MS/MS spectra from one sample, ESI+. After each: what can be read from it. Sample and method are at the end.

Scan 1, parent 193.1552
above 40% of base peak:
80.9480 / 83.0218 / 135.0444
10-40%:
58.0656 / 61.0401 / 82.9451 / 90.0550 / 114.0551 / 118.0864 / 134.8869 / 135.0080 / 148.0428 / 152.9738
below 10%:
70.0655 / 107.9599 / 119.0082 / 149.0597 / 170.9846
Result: Low-mass fragments fit 118.0864 C5H12NO2+, 90.0550 C3H8NO2+, 58.0656 C3H8N+. No confident formula. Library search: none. Eluted at 0.7 min.

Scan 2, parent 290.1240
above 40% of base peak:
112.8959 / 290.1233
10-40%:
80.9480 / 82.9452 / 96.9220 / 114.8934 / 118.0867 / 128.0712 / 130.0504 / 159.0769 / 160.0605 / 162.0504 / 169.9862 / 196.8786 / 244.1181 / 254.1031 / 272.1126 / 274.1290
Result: Precursor loses H2O to 272.1126, 2 H2O to 254.1031, CH2O2 to 244.1181, C6H10O5 to 128.0712. Low-mass fragments fit 159.0769 C6H11N2O3+, 130.0504 C5H8NO3+, 128.0712 C6H10NO2+, 118.0867 C5H12NO2+. No confident formula. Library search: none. Eluted at 0.7 min.

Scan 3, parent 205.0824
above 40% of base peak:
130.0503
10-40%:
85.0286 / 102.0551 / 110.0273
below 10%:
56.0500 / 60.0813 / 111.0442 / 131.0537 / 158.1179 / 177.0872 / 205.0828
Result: Ion C7H13N2O5+, likely [M+H]+ of C7H12N2O5; structure open. Class: Carboxylic acids and derivatives. Eluted at 1.1 min.
Ranked candidates for C7H12N2O5 [M+H]+: O=CN(CCNCC(=O)O)CC(=O)O (in silico), p=16% | glycyl-glutamate, NCC(=O)NC(CCC(=O)O)C(=O)O, p=9% | other, p=75%
Assigned peaks: m/z 56.0500 C3H6N+ | m/z 60.0813 C3H10N+ | m/z 85.0286 C4H5O2+ | m/z 102.0551 C4H8NO2+ | m/z 111.0442 C6H7O2+ (CH6N2O3 lost) | m/z 130.0503 C5H8NO3+ (C2H5NO2 lost) | m/z 177.0872 C6H13N2O4+ (CO lost) | m/z 205.0828 C7H13N2O5+ precursor

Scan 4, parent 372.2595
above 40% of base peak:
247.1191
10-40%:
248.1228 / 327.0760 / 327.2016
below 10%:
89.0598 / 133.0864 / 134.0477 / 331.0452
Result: Best ion formula, uncertain: C16H38NO8+. A better scan would help confirm this. Much of the strong signal is not assigned to this ion. Eluted at 3.1 min.

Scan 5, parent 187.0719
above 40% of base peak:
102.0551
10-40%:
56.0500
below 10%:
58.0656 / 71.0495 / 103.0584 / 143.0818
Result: Best ion formula, uncertain: C7H11N2O4+. Eluted at 3.2 min.
Ranked candidates for C7H11N2O4 [M]+: O=C(O)C[N+]1(CC(=O)O)C=NCC1, p=11% | other, p=89%
Assigned peaks: m/z 56.0500 C3H6N+ | m/z 58.0656 C3H8N+ | m/z 71.0495 C4H7O+ | m/z 102.0551 C4H8NO2+ (C3H3NO2 lost) | m/z 143.0818 C6H11N2O2+ (CO2 lost)

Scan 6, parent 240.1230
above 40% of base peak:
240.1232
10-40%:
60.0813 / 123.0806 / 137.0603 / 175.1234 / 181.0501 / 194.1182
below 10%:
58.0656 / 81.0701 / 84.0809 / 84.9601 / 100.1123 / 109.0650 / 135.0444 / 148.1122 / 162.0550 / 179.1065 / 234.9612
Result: Ion C12H18NO4+, likely [M+H]+ of C12H17NO4; structure open. Eluted at 3.2 min.
Ranked candidates: 3-(3,4-dihydroxyphenyl)-2-(propylamino)propanoic acid, CCCNC(Cc1ccc(O)c(O)c1)C(=O)O as [M+H]+, p=7% | [1-carboxy-2-(3,4-dihydroxyphenyl)ethyl]-trimethylazanium, C[N+](C)(C)C(Cc1ccc(O)c(O)c1)C(=O)O as [M+H]+, p=6% | CCC(NCCc1ccc(O)c(O)c1)C(=O)O as [M+H]+, p=3% | other, p=84%
Assigned peaks: m/z 58.0656 C3H8N+ | m/z 60.0813 C3H10N+ | m/z 81.0701 C6H9+ | m/z 84.0809 C5H10N+ | m/z 100.1123 C6H14N+ | m/z 109.0650 C7H9O+ | m/z 123.0806 C8H11O+ | m/z 135.0444 C8H7O2+ | m/z 137.0603 C8H9O2+ | m/z 148.1122 C10H14N+ (C2H4O4 lost) | m/z 162.0550 C9H8NO2+ (C3H10O2 lost) | m/z 179.1065 C11H15O2+ (CH3NO2 lost) | m/z 181.0501 C9H9O4+ (C3H9N lost) | m/z 194.1182 C11H16NO2+ (CH2O2 lost) | m/z 240.1232 C12H18NO4+ precursor

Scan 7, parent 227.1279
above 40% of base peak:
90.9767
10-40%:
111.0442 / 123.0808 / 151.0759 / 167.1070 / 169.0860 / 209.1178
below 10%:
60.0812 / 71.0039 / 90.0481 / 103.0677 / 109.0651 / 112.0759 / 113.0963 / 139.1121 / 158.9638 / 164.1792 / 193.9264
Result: Best ion formula, uncertain: C12H19O4+. Much of the strong signal is not assigned to this ion. Eluted at 3.6 min.

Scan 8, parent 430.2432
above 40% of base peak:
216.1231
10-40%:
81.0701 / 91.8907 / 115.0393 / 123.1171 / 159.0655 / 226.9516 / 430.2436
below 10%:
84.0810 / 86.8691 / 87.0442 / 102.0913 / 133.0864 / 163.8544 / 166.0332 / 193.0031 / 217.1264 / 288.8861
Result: [M+H]+ of C21H35NO8, probably COC(=O)CCC(=O)OCCN1C(C)(C)CC(OC(=O)CCC(=O)OC)CC1(C)C. Eluted at 3.7 min.
Ranked candidates for C21H35NO8 [M+H]+: COC(=O)CCC(=O)OCCN1C(C)(C)CC(OC(=O)CCC(=O)OC)CC1(C)C, p=75% | other, p=25%
Assigned peaks: m/z 81.0701 C6H9+ | m/z 84.0810 C5H10N+ tetrahydropyridinium (piperidine type) | m/z 87.0442 C4H7O2+ (piece *CCC(=O)OC) | m/z 102.0913 C5H12NO+ | m/z 115.0393 C5H7O3+ (piece *C(=O)CCC(=O)OC) | m/z 123.1171 C9H15+ | m/z 133.0864 C6H13O3+ | m/z 159.0655 C7H11O4+ (piece *CCOC(=O)CCC(=O)OC) | m/z 216.1231 C10H18NO4+ | m/z 430.2436 C21H36NO8+ precursor

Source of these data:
Source: Rattus norvegicus
Mass spectrometer: Q Exactive
This injection: sex: female
Project: Nicotine Feeding Response Metabolomics
